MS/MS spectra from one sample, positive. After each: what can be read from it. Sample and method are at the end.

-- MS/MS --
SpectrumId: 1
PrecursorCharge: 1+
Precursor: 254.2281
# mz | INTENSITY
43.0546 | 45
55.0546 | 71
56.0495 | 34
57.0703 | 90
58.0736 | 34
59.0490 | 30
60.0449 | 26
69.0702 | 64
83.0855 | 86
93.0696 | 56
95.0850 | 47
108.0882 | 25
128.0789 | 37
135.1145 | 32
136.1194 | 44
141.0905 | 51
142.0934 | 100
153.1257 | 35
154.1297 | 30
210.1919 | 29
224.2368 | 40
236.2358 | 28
Fragments with one fitting formula: 43.0546 C3H7+.

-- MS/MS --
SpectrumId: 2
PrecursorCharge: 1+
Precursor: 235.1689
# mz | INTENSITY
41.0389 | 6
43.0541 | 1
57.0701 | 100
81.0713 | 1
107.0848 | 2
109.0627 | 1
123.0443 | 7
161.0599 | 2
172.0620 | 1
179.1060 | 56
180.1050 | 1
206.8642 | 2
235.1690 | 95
Likely 3,5-Ditert-butyl-4-hydroxybenzaldehyde, CC(C)(C)c1cc(C=O)cc(C(C)(C)C)c1O (C15H22O2, [M+H]+). (p = 0.88).
Peak assignments: 235.1690 C15H23O2+ precursor; 179.1060 C11H15O2+ from *c1cc(C=O)cc(C(C)(C)C)c1O; 123.0443 C7H7O2+ loss of C8H16; 57.0701 C4H9+ from *C(C)(C)C; 41.0389 C3H5+ loss of C12H18O2
Structure candidates for C15H22O2 [M+H]+, most likely first: 3,5-Ditert-butyl-4-hydroxybenzaldehyde, CC(C)(C)c1cc(C=O)cc(C(C)(C)C)c1O, p=0.88; 3,5-Di-tert-butylsalicylaldehyde, CC(C)(C)c1cc(C=O)c(O)c(C(C)(C)C)c1, p=0.06; something else, p=0.06

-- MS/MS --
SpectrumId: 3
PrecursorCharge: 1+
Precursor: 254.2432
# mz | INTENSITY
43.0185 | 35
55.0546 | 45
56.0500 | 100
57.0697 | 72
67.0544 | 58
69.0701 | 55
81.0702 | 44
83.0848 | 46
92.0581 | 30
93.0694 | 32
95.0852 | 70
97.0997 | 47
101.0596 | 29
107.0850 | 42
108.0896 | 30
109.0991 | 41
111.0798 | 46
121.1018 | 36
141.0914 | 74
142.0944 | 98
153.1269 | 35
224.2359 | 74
Not annotated.

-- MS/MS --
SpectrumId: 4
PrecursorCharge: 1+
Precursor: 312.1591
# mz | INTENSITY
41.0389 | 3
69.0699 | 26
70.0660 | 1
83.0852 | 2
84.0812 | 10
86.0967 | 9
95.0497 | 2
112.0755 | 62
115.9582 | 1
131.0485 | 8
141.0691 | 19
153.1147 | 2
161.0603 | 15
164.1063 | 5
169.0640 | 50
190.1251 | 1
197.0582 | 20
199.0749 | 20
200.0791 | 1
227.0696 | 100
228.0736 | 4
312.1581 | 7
Likely Piperettine, O=C(C=CC=CC=Cc1ccc2c(c1)OCO2)N1CCCCC1 (C19H21NO3, [M+H]+). Class: Benzodioxoles. (p = 0.72).
Peak assignments: 312.1581 C19H22NO3+ precursor; 227.0696 C14H11O3+ from *C(=O)C=CC=CC=Cc1ccc2c(c1)OCO2; 199.0749 C13H11O2+ from *C=CC=CC=Cc1ccc2c(c1)OCO2; 197.0582 C13H9O2+ loss of C6H13NO; 169.0640 C12H9O+ loss of C7H13NO2; 164.1063 C10H14NO+ from *C=CC=CC(=O)N1CCCCC1; 141.0691 C11H9+ loss of C8H13NO3; 131.0485 C9H7O+ loss of C10H15NO2; 112.0755 C6H10NO+ from *C(=O)N1CCCCC1; 86.0967 C5H12N+ from *N1CCCCC1; 84.0812 C5H10N+ tetrahydropyridinium (piperidine type); 69.0699 C5H9+
Structure candidates for C19H21NO3 [M+H]+, most likely first: Piperettine, O=C(C=CC=CC=Cc1ccc2c(c1)OCO2)N1CCCCC1, p=0.72; something else, p=0.28

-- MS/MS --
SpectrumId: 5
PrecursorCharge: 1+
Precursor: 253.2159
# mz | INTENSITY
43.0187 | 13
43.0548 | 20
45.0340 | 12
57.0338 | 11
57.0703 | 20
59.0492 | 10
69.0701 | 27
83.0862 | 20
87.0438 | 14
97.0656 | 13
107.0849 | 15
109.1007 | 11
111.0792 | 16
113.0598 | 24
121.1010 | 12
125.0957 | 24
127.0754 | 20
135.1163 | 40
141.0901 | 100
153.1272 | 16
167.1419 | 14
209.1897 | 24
Ion C16H29O2+, likely [M+H]+ of C16H28O2; structure open. (p = 0.78).
Peak assignments: 209.1897 C14H25O+ loss of C2H4O; 167.1419 C11H19O+ loss of C5H10O; 153.1272 C10H17O+ loss of C6H12O; 141.0901 C8H13O2+ loss of C8H16; 135.1163 C10H15+ loss of C6H14O2; 127.0754 C7H11O2+ loss of C9H18; 125.0957 C8H13O+ loss of C8H16O; 121.1010 C9H13+ loss of C7H16O2; 113.0598 C6H9O2+ loss of C10H20; 111.0792 C7H11O+ loss of C9H18O; 109.1007 C8H13+ loss of C8H16O2; 107.0849 C8H11+ loss of C8H18O2; 87.0438 C4H7O2+ loss of C12H22; 83.0862 C6H11+ loss of C10H18O2; 69.0701 C5H9+ loss of C11H20O2; 59.0492 C3H7O+ loss of C13H22O; 57.0703 C4H9+ loss of C12H20O2; 57.0338 C3H5O+ loss of C13H24O; 45.0340 C2H5O+; 43.0548 C3H7+

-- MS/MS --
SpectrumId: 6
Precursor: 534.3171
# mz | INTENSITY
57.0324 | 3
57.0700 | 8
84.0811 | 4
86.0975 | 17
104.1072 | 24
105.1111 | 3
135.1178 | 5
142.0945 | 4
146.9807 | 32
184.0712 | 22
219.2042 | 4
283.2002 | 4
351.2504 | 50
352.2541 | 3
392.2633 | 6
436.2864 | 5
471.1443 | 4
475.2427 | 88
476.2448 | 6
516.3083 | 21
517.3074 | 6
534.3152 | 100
A weak lead: LPC 16:0;O, C24H50NO8P, [M+Na]+. The call may need more than this one scan. (p = 0.56).
Peak assignments: 534.3152 C24H50NNaO8P+ precursor; 475.2427 C21H41NaO8P+ loss of C3H9N; 351.2504 C19H36NaO4+ loss of C5H14NO4P; 146.9807 C2H5NaO4P+; 104.1072 C5H14NO+; 84.0811 C5H10N+; 57.0700 C4H9+

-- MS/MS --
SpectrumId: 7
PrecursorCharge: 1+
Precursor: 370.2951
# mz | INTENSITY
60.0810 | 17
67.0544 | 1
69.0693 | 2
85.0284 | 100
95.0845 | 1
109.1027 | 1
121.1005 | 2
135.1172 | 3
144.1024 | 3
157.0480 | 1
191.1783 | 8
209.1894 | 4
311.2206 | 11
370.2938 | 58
Ion C21H40NO4+, likely [M]+ of C21H40NO4; structure open. Class: Fatty Acyls. (p = 0.89).
Peak assignments: 370.2938 C21H40NO4+ precursor; 311.2206 C18H31O4+ loss of C3H9N; 209.1894 C14H25O+ loss of C7H15NO3; 191.1783 C14H23+ loss of C7H17NO4; 85.0284 C4H5O2+; 60.0810 C3H10N+

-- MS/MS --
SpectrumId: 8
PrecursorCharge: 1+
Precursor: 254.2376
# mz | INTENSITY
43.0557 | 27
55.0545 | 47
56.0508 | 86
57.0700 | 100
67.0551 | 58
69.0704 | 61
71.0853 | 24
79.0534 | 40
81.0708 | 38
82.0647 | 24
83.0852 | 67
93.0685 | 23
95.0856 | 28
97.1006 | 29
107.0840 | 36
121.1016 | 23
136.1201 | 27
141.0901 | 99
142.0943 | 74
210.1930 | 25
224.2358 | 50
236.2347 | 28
Not annotated.

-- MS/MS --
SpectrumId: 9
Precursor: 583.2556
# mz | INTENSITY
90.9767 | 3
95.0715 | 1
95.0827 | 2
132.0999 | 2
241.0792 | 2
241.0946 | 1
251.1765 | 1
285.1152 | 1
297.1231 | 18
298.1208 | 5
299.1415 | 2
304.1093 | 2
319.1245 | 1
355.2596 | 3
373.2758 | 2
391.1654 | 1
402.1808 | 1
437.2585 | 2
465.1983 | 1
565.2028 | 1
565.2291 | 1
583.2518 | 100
Ion C33H35N4O6+, likely [M+H]+ of C33H34N4O6; structure open. (p = 0.73).
Peak assignments: 583.2518 C33H35N4O6+ precursor; 437.2585 C30H33N2O+ loss of C3H2N2O5; 402.1808 C24H24N3O3+ loss of C9H11NO3; 391.1654 C23H23N2O4+ loss of C10H12N2O2; 299.1415 C22H19O+; 297.1231 C17H17N2O3+
Structure candidates for C33H34N4O6 [M+H]+, most likely first: C=CC1=C(C)C(=O)NC1=Cc1[nH]c(Cc2[nH]c3c(c2CCC(=O)O)C(C)C2=C(C=C)C(=O)NC2=C3)c(CCC(=O)O)c1C, p=0.20; something else, p=0.80

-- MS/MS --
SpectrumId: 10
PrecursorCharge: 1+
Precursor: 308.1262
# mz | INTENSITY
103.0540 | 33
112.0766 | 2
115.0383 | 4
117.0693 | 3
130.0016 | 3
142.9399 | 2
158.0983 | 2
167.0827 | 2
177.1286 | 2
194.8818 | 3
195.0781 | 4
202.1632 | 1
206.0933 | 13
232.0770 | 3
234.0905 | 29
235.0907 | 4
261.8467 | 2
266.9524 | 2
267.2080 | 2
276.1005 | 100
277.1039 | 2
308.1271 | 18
Ion C19H18NO3+, likely [M+H]+ of C19H17NO3; structure open. (p = 0.76).
Peak assignments: 308.1271 C19H18NO3+ precursor; 276.1005 C18H14NO2+ loss of CH4O; 234.0905 C16H12NO+ loss of C3H6O2; 206.0933 C12H14O3+•; 103.0540 C8H7+

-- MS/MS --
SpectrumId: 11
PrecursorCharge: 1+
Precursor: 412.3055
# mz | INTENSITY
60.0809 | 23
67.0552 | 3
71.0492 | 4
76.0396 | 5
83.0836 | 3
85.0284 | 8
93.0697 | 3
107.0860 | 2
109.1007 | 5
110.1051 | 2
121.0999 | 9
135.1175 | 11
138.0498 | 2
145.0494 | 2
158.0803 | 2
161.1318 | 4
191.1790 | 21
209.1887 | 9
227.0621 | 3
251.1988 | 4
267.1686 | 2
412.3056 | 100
Ion formula probably C23H42NO5+. (p = 0.85).
Peak assignments: 412.3056 C23H42NO5+ precursor; 209.1887 C14H25O+; 191.1790 C14H23+; 161.1318 C12H17+; 158.0803 C7H12NO3+; 145.0494 C6H9O4+; 135.1175 C10H15+; 121.0999 C9H13+; 109.1007 C8H13+; 107.0860 C8H11+; 93.0697 C7H9+; 85.0284 C4H5O2+; 76.0396 C2H6NO2+; 71.0492 C4H7O+; 60.0809 C3H10N+

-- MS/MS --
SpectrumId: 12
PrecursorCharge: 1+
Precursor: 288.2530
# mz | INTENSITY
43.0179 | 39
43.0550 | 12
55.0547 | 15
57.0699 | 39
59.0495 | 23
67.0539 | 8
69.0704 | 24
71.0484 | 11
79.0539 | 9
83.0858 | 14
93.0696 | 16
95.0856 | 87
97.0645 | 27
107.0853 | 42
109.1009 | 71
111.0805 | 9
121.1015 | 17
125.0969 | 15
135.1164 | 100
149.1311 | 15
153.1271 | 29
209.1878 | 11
Ion C16H34NO3+, likely [M+NH4]+ of C16H30O3; structure open. (p = 0.89).
Peak assignments: 153.1271 C10H17O+ loss of C6H17NO2; 135.1164 C10H15+ loss of C6H19NO3; 121.1015 C9H13+ loss of C7H21NO3; 111.0805 C7H11O+ loss of C9H23NO2; 109.1009 C8H13+ loss of C8H21NO3; 107.0853 C8H11+ loss of C8H23NO3; 97.0645 C6H9O+ loss of C10H25NO2; 95.0856 C7H11+ loss of C9H23NO3; 93.0696 C7H9+ loss of C9H25NO3; 83.0858 C6H11+; 79.0539 C6H7+; 71.0484 C4H7O+; 69.0704 C5H9+; 67.0539 C5H7+; 59.0495 C3H7O+; 57.0699 C4H9+; 55.0547 C4H7+; 43.0550 C3H7+; 43.0179 C2H3O+
Structure candidates for C16H30O3 [M+NH4]+, most likely first: 7-(2-hydroxyethoxy)-2,4,7,9-tetramethyldec-5-yn-4-ol, CC(C)CC(C)(O)C#CC(C)(CC(C)C)OCCO, p=0.18; something else, p=0.82

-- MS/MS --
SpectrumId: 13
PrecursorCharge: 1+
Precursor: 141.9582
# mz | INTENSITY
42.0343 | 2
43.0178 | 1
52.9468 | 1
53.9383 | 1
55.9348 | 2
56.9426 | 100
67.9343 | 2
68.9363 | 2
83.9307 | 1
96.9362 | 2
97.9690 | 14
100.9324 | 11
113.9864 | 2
Reads as inorganic or metal-containing ion. (p = 0.80).

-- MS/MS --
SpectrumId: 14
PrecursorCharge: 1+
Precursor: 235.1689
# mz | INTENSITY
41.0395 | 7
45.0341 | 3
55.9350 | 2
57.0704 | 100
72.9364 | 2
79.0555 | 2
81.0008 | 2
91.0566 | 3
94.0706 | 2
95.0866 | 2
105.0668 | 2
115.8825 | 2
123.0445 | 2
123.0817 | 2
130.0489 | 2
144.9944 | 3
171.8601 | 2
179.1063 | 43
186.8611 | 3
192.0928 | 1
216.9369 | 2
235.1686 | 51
Ion formula probably C15H23O2+. The call may need more than this one scan. (p = 0.58).
Peak assignments: 235.1686 C15H23O2+ precursor; 179.1063 C11H15O2+ loss of C4H8; 57.0704 C4H9+ loss of C11H14O2; 41.0395 C3H5+ loss of C12H18O2
Structure candidates for C15H22O2 [M+H]+, most likely first: 3,5-Ditert-butyl-4-hydroxybenzaldehyde, CC(C)(C)c1cc(C=O)cc(C(C)(C)C)c1O, p=0.48; 3,5-Di-tert-butylsalicylaldehyde, CC(C)(C)c1cc(C=O)c(O)c(C(C)(C)C)c1, p=0.03; something else, p=0.49

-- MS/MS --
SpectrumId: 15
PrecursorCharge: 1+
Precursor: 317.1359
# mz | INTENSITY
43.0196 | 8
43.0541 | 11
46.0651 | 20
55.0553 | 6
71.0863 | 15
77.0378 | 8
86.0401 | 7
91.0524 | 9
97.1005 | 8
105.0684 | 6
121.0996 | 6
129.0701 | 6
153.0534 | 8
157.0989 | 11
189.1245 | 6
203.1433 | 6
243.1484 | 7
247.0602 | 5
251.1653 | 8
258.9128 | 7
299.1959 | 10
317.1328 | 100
Fragments with one fitting formula: 129.0701 C10H9+, 97.1005 C7H13+, 77.0378 C6H5+, 46.0651 C2H8N+, 43.0541 C3H7+.

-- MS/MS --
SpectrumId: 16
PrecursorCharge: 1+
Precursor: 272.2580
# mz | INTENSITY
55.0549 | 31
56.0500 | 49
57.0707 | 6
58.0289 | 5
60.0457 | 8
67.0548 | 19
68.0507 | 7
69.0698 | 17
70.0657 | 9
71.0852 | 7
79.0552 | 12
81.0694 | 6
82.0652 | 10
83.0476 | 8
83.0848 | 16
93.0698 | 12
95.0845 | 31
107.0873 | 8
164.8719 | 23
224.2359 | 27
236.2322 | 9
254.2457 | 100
Ion C16H34NO2+, likely [M+H]+ of C16H33NO2; structure open. (p = 0.81).
Peak assignments: 224.2359 C15H30N+ loss of CH4O2; 95.0845 C7H11+ loss of C9H23NO2; 93.0698 C7H9+ loss of C9H25NO2; 83.0848 C6H11+ loss of C10H23NO2; 82.0652 C5H8N+ loss of C11H26O2; 81.0694 C6H9+ loss of C10H25NO2; 71.0852 C5H11+; 70.0657 C4H8N+; 69.0698 C5H9+; 67.0548 C5H7+; 58.0289 C2H4NO+; 57.0707 C4H9+; 56.0500 C3H6N+; 55.0549 C4H7+

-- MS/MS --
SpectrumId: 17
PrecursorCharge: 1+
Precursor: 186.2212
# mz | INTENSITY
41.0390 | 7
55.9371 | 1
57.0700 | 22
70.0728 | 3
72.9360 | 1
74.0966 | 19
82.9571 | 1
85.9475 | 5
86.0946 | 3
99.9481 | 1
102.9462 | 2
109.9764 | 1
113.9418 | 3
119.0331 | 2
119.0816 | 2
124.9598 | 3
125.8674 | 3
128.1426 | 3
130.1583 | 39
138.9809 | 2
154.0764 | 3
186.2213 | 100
Ion formula probably C12H28N+. The call may need more than this one scan. (p = 0.84).
Peak assignments: 186.2213 C12H28N+ precursor; 130.1583 C8H20N+ loss of C4H8; 128.1426 C8H18N+ loss of C4H10; 74.0966 C4H12N+ loss of C8H16; 57.0700 C4H9+ loss of C8H19N; 41.0390 C3H5+ loss of C9H23N

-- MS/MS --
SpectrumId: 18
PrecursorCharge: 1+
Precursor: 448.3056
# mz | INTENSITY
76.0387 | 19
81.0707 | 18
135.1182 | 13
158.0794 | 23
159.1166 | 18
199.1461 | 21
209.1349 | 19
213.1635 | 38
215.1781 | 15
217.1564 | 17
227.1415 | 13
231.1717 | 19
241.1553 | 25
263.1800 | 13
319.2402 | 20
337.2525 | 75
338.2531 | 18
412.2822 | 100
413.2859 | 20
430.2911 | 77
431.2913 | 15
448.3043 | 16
Ion formula C26H42NO5+; adduct and structure open.

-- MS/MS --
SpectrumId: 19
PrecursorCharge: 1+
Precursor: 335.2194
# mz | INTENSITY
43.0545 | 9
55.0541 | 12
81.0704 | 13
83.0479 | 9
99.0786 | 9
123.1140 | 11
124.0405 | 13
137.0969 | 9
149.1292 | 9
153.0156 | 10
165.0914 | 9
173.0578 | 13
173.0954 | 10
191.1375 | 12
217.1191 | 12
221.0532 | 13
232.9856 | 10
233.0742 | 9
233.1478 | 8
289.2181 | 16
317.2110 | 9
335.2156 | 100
Fragments with one fitting formula: 55.0541 C4H7+, 43.0545 C3H7+.

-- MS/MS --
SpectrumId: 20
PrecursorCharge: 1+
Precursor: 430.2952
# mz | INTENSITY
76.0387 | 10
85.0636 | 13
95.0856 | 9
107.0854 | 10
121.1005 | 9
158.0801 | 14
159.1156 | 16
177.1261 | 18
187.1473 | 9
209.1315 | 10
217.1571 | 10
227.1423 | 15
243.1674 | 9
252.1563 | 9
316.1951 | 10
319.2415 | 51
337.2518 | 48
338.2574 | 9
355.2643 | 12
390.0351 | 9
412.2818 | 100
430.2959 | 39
Likely glycocholic acid, CC(CCC(=O)NCC(=O)O)C1CCC2C3C(O)CC4CC(O)CCC4(C)C3CC(O)C12C or a close isomer (C26H43NO6, [M+H-2H2O]+). Class: Steroids and steroid derivatives. (p = 0.82).
Peak assignments: 430.2959 C26H40NO4+ precursor; 412.2818 C26H38NO3+ loss of H2O; 337.2518 C24H33O+ loss of C2H7NO3; 319.2415 C24H31+ loss of C2H9NO4; 227.1423 C16H19O+; 209.1315 C16H17+; 187.1473 C14H19+; 177.1261 C12H17O+; 159.1156 C12H15+; 158.0801 C7H12NO3+; 121.1005 C9H13+; 107.0854 C8H11+; 95.0856 C7H11+; 85.0636 C5H9O+; 76.0387 C2H6NO2+
Structure candidates for C26H43NO6 [M+H-2H2O]+, most likely first: glycohyocholic acid, CC(CCC(=O)NCC(=O)O)C1CCC2C3C(O)C(O)C4CC(O)CCC4(C)C3CCC12C, p=0.09; glycocholic acid, CC(CCC(=O)NCC(=O)O)C1CCC2C3C(O)CC4CC(O)CCC4(C)C3CC(O)C12C, p=0.05; something else, p=0.86

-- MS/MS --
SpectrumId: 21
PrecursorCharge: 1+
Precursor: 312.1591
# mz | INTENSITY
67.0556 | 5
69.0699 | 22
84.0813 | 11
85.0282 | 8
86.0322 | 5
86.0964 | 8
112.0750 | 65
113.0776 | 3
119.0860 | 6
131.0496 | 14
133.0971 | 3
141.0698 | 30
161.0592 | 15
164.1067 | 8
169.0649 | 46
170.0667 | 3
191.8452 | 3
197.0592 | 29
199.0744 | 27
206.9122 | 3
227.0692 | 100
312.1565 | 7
Likely Piperettine, O=C(C=CC=CC=Cc1ccc2c(c1)OCO2)N1CCCCC1 (C19H21NO3, [M+H]+). Class: Benzodioxoles. (p = 0.71).
Peak assignments: 312.1565 C19H22NO3+ precursor; 227.0692 C14H11O3+ from *C(=O)C=CC=CC=Cc1ccc2c(c1)OCO2; 199.0744 C13H11O2+ from *C=CC=CC=Cc1ccc2c(c1)OCO2; 197.0592 C13H9O2+ loss of C6H13NO; 169.0649 C12H9O+ loss of C7H13NO2; 164.1067 C10H14NO+ from *C=CC=CC(=O)N1CCCCC1; 161.0592 C10H9O2+ loss of C9H13NO; 141.0698 C11H9+ loss of C8H13NO3; 131.0496 C9H7O+ loss of C10H15NO2; 119.0860 C9H11+ loss of C10H11NO3; 112.0750 C6H10NO+ from *C(=O)N1CCCCC1; 86.0964 C5H12N+ from *N1CCCCC1; 85.0282 C4H5O2+; 84.0813 C5H10N+ tetrahydropyridinium (piperidine type); 69.0699 C5H9+
Structure candidates for C19H21NO3 [M+H]+, most likely first: Piperettine, O=C(C=CC=CC=Cc1ccc2c(c1)OCO2)N1CCCCC1, p=0.71; something else, p=0.29

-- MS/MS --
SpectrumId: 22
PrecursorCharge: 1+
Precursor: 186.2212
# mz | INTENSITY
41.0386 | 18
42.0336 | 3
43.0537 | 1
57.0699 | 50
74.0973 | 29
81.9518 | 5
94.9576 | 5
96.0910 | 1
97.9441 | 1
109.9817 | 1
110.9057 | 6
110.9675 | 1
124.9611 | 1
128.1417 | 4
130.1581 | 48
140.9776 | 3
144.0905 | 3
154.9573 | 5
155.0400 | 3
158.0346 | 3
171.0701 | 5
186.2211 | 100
Ion formula probably C12H28N+. The call may need more than this one scan. (p = 0.84).
Peak assignments: 186.2211 C12H28N+ precursor; 130.1581 C8H20N+ loss of C4H8; 57.0699 C4H9+ loss of C8H19N; 41.0386 C3H5+ loss of C9H23N

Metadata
Source: Homo sapiens
MS platform: 6545 Q-TOF LC/MS
Dataset: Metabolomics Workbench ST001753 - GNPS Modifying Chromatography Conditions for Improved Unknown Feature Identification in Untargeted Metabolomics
